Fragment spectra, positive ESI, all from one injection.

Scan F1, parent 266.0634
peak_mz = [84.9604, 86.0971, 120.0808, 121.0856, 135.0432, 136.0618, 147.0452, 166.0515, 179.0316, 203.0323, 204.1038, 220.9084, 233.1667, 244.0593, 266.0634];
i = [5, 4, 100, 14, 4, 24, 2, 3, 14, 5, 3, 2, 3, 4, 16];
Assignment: Ranked ion formulas (unconfirmed): C10H13NNaO6+, score 0.08. tR 90 s.

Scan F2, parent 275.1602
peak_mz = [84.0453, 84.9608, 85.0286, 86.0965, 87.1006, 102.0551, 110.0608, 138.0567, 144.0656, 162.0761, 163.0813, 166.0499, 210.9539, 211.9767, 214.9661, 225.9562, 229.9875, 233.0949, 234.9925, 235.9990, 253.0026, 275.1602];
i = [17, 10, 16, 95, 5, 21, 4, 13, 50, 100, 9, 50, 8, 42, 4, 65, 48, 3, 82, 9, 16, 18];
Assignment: Ion C12H23N2O5+, likely [M+H]+ of C12H22N2O5; structure open. tR 88 s.

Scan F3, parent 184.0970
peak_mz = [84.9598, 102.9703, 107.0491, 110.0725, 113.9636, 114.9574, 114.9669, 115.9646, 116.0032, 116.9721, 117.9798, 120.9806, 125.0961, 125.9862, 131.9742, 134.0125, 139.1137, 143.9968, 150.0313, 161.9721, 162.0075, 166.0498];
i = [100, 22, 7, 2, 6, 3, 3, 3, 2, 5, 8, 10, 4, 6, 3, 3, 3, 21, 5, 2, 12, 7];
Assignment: Best ion formula, uncertain: C9H14NO3+. The call may need more than this one scan. Some main peaks are unassigned, so the spectrum may be mixed. tR 90 s.

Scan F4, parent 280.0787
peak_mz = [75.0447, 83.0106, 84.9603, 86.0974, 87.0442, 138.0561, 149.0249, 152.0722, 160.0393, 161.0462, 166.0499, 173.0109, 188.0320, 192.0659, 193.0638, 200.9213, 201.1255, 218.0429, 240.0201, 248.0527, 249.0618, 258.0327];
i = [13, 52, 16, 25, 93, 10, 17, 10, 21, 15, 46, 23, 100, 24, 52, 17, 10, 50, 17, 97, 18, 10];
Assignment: Neutral losses: CH4O to 248.0527. By mass alone: 87.0442 C4H7O2+, 86.0974 C5H12N+, 75.0447 C3H7O2+. Often a marker: 86.0974 (leucine or isoleucine immonium); isomers are possible. tR 97 s.

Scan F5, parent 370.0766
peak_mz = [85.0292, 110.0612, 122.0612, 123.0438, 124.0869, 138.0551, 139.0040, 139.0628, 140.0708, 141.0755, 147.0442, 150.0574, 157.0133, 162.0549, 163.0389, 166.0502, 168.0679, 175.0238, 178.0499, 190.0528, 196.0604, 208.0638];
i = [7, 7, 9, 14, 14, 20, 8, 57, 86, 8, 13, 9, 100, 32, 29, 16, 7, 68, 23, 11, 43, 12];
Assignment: Ion C15H16NO10+, likely [M+H]+ of C15H15NO10; structure open. A better scan would help confirm this. Confidence 0.70. tR 91 s.
Assigned peaks: 85.0292 C4H5O2+; 123.0438 C7H7O2+; 138.0551 C7H8NO2+; 139.0628 C7H9NO2+•; 140.0708 C7H10NO2+; 147.0442 C9H7O2+; 157.0133 C6H5O5+; 162.0549 C9H8NO2+; 163.0389 C9H7O3+; 166.0502 C8H8NO3+; 175.0238 C6H7O6+ (loss of C9H9NO4); 178.0499 C9H8NO3+ (loss of C6H8O7); 196.0604 C9H10NO4+ (loss of C6H6O6)

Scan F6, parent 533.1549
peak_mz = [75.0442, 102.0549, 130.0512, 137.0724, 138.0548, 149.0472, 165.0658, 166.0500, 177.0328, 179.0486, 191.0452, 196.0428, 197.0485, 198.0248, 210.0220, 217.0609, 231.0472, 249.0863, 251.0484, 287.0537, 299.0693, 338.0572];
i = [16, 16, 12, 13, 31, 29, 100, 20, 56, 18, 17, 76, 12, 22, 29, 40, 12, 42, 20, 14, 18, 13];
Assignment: Ion C20H29N4O11S+, likely [M+H]+ of C20H28N4O11S; structure open. Likely class: Carboxylic acids and derivatives. A better scan would help confirm this. Confidence 0.76. tR 98 s.
Assigned peaks: 75.0442 C3H7O2+; 102.0549 C4H8NO2+; 138.0548 C7H8NO2+; 149.0472 C8H7NO2+•; 165.0658 C8H9N2O2+; 166.0500 C8H8NO3+; 191.0452 C9H7N2O3+; 196.0428 C9H10NO2S+; 198.0248 C4H8NO8+; 210.0220 C9H8NO3S+; 249.0863 C12H13N2O4+; 299.0693 C12H15N2O5S+

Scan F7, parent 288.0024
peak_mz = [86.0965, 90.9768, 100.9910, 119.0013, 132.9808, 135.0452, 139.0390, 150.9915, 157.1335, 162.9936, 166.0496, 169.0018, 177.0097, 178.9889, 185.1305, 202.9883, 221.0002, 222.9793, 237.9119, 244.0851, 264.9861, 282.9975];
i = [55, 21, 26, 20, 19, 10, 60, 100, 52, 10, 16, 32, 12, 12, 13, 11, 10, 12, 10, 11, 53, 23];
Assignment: Probably not a sample metabolite as such: calcium adduct ion, CaC9H9N2O5Na+. A better scan would help confirm this. Confidence 0.71. tR 94 s.

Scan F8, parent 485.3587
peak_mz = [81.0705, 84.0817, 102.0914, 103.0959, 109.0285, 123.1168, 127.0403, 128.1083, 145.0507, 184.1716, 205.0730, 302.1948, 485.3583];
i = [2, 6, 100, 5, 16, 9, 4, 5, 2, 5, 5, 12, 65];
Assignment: [M+H]+ of C26H48N2O6, probably CC1(C)CC(OC(=O)CCC(=O)OC2CC(C)(C)N(CCO)C(C)(C)C2)CC(C)(C)N1CCO. Likely class: Piperidines. Confidence 0.70. tR 92 s.
Assigned peaks: 84.0817 C5H10N+ tetrahydropyridinium (piperidine type); 102.0914 C5H12NO+; 109.0285 C6H5O2+; 123.1168 C9H15+; 302.1948 C15H28NO5+ (piece *OC(=O)CCC(=O)OC1CC(C)(C)N(CCO)C(C)(C)C1); 485.3583 C26H49N2O6+ precursor
Chance of each structure for C26H48N2O6 [M+H]+: 0.70 CC1(C)CC(OC(=O)CCC(=O)OC2CC(C)(C)N(CCO)C(C)(C)C2)CC(C)(C)N1CCO; 0.04 CCON1C(C)(C)CC(OC(=O)CCC(=O)OC2CC(C)(C)N(OCC)C(C)(C)C2)CC1(C)C; 0.26 not listed

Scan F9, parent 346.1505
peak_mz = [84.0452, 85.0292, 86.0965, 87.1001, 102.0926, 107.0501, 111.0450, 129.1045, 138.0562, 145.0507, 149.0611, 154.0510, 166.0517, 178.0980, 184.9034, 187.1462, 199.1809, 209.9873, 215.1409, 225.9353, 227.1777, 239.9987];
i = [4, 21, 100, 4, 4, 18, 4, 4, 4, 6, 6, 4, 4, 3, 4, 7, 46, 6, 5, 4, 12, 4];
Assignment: Composition C15H24NO8+; not identified further. Likely class: Organooxygen compounds. A better scan would help confirm this. Confidence 0.94. tR 92 s.
Assigned peaks: 85.0292 C4H5O2+; 107.0501 C7H7O+

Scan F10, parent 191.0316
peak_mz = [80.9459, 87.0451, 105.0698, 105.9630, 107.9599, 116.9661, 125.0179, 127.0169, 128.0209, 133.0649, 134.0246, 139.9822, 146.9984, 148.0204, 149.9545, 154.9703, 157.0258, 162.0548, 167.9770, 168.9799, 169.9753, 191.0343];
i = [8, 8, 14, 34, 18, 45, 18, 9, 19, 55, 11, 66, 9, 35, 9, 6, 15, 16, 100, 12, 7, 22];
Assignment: Best ion formula, uncertain: C8H8NaO4+. Another ion of the same compound would help confirm this. Some main peaks are unassigned, so the spectrum may be mixed. tR 87 s.

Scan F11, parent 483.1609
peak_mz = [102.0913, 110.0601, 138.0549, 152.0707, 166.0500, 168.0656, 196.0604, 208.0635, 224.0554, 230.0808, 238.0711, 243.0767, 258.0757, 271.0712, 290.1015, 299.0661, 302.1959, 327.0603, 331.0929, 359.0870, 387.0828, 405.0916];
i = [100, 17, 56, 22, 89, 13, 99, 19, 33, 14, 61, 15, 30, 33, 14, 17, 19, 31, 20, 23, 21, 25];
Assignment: Ranked ion formulas (unconfirmed): C21H27N2O11+, score 0.19. tR 97 s.

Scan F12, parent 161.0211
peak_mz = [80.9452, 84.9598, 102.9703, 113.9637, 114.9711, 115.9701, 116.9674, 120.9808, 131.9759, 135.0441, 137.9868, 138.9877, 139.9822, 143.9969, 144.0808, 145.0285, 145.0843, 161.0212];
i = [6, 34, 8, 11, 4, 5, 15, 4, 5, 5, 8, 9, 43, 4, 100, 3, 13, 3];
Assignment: Likely inorganic or metal-containing ion. Confidence 0.80. tR 87 s.

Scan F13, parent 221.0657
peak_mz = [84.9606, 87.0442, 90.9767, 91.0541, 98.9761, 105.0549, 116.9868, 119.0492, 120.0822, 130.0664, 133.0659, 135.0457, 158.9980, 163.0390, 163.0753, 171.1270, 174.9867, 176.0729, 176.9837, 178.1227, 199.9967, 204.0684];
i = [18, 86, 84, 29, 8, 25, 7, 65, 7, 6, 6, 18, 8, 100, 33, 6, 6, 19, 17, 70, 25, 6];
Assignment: Best ion formula, uncertain: C8H13O7+. Another ion of the same compound would help confirm this. Some main peaks are unassigned, so the spectrum may be mixed. tR 89 s.

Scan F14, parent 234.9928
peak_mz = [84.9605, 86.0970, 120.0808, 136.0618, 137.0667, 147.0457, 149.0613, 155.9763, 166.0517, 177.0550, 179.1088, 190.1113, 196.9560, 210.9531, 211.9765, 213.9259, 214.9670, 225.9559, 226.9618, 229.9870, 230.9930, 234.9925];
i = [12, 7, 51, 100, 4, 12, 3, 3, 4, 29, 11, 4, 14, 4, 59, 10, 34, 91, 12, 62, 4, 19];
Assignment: Likely inorganic or metal-containing ion. Confidence 0.80. tR 89 s.

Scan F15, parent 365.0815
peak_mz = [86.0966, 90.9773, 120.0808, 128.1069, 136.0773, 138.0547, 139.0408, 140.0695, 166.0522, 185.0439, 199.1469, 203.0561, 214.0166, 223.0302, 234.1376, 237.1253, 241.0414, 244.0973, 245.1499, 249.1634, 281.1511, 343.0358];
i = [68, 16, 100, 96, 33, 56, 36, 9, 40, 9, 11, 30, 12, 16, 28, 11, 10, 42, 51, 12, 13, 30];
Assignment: By mass alone: 120.0808 C8H10N+, 86.0966 C5H12N+. Often a marker: 120.0808 (phenylalanine immonium), 86.0966 (leucine or isoleucine immonium); isomers are possible. tR 90 s.

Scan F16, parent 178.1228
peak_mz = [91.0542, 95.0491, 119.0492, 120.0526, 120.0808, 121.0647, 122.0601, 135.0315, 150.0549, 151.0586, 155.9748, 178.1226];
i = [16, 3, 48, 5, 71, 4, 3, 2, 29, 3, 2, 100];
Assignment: Ion C11H16NO+, likely [M+H]+ of C11H15NO; structure open. Confidence 0.76. tR 88 s.
Assigned peaks: 91.0542 C7H7+ (loss of C4H9NO); 95.0491 C6H7O+ (loss of C5H9N); 119.0492 C8H7O+ (loss of C3H9N); 120.0808 C8H10N+ (loss of C3H6O); 121.0647 C8H9O+ (loss of C3H7N); 122.0601 C7H8NO+ (loss of C4H8); 178.1226 C11H16NO+ precursor
Chance of each structure for C11H15NO [M+H]+: 0.16 4-anilinopentan-2-one, CC(=O)CC(C)Nc1ccccc1; 0.84 not listed

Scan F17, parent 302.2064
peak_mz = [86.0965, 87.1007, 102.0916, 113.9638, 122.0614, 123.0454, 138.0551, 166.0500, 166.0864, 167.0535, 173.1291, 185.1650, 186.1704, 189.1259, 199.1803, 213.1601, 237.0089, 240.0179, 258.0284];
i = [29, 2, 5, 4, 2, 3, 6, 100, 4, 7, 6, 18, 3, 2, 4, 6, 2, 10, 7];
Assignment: Ion C14H28N3O4+, likely [M+H]+ of C14H27N3O4; structure open. A better scan would help confirm this. Confidence 0.80. tR 95 s.
Assigned peaks: 86.0965 C5H12N+; 102.0916 C5H12NO+; 138.0551 C7H8NO2+ (loss of C7H20N2O2); 166.0500 C8H8NO3+ (loss of C6H20N2O); 166.0864 C9H12NO2+ (loss of C5H16N2O2); 173.1291 C8H17N2O2+ (loss of C6H11NO2); 185.1650 C10H21N2O+ (loss of C4H7NO3); 199.1803 C11H23N2O+ (loss of C3H5NO3); 213.1601 C11H21N2O2+ (loss of C3H7NO2)

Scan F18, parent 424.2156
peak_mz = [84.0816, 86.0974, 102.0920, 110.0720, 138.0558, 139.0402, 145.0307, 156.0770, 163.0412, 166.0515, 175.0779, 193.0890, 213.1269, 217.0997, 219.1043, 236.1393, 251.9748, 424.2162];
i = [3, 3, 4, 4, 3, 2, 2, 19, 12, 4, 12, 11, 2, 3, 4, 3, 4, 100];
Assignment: By mass alone: 138.0558 C7H8NO2+, 102.0920 C5H12NO+, 86.0974 C5H12N+, 84.0816 C5H10N+. Often a marker: 86.0974 (leucine or isoleucine immonium); isomers are possible. tR 94 s.

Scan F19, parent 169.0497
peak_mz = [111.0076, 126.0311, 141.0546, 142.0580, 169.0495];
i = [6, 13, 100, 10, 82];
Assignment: Ion C8H9O4+, likely [M+H]+ of C8H8O4; structure open. Confidence 0.90. tR 84 s.
Assigned peaks: 111.0076 C5H3O3+ (loss of C3H6O); 126.0311 C6H6O3+•; 141.0546 C7H9O3+ (loss of CO); 169.0495 C8H9O4+ precursor
Chance of each structure for C8H8O4 [M+H]+: 0.18 3-methoxy-6-methylcyclohex-5-ene-1,2,4-trione, COC1C(=O)C=C(C)C(=O)C1=O; 0.05 1-(3-acetyl-1,4-dioxin-2-yl)ethanone, CC(=O)C1=C(C(C)=O)OC=CO1; 0.03 3-methoxy-5-methylcyclohex-5-ene-1,2,4-trione, COC1C(=O)C(=O)C=C(C)C1=O; 0.74 not listed

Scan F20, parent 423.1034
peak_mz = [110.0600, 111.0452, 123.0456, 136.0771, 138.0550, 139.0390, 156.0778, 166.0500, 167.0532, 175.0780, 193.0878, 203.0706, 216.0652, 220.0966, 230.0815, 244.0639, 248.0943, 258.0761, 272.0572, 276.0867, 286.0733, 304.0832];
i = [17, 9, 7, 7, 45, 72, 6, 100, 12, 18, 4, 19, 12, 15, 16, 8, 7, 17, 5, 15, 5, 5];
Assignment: Tentatively DIMBOA, COc1ccc2c(c1)OC(O)C(=O)N2O (C9H9NO5, [2M+H]+). Another ion of the same compound would help confirm this. Confidence 0.55. tR 88 s.
Assigned peaks: 110.0600 C6H8NO+; 138.0550 C7H8NO2+; 139.0390 C7H7O3+; 166.0500 C8H8NO3+; 203.0706 C12H11O3+; 216.0652 C12H10NO3+; 220.0966 C12H14NO3+; 230.0815 C13H12NO3+ (loss of C5H7NO7); 258.0761 C14H12NO4+ (loss of C4H7NO6); 272.0572 C14H10NO5+ (loss of C4H9NO5); 276.0867 C14H14NO5+ (loss of C4H5NO5); 304.0832 C15H14NO6+ (loss of C3H5NO4)

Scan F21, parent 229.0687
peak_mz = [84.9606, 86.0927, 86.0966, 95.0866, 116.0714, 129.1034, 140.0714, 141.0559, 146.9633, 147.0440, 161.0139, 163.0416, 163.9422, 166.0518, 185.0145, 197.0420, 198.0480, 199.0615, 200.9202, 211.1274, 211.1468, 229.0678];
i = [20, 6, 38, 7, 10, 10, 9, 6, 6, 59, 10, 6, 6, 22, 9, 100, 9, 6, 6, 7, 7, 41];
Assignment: Neutral losses: CH4O to 197.0420. tR 91 s.

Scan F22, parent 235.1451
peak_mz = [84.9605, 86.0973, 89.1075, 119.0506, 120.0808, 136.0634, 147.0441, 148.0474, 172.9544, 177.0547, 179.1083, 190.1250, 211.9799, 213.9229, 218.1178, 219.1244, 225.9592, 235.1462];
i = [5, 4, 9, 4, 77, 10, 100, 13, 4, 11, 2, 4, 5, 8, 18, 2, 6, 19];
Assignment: [M+H]+ of C13H18N2O2, probably Coumaroyl putrescin, NCCCCNC(=O)C=Cc1ccc(O)cc1. Likely class: Cinnamic acids and derivatives. Confidence 0.86. tR 85 s.
Assigned peaks: 86.0973 C5H12N+ (loss of C8H7NO2); 89.1075 C4H13N2+ (piece *NCCCCN); 120.0808 C8H10N+ (loss of C5H9NO2); 136.0634 C7H8N2O+•; 147.0441 C9H7O2+ coumaroyl acylium; 218.1178 C13H16NO2+ (loss of NH3); 235.1462 C13H19N2O2+ precursor
Chance of each structure for C13H18N2O2 [M+H]+: 0.86 Coumaroyl putrescin, NCCCCNC(=O)C=Cc1ccc(O)cc1; 0.14 not listed

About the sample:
Sample origin: Zea mays with Bacillus subtilis
Mass spectrometer: Q-Exactive
Preparation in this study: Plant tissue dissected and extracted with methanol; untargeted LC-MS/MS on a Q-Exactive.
Extract: methanol
Material: corn plant tissue
Treatment: Bacillus subtilis inoculation
Data set: Corn-Bacillus Interaction V
Tags: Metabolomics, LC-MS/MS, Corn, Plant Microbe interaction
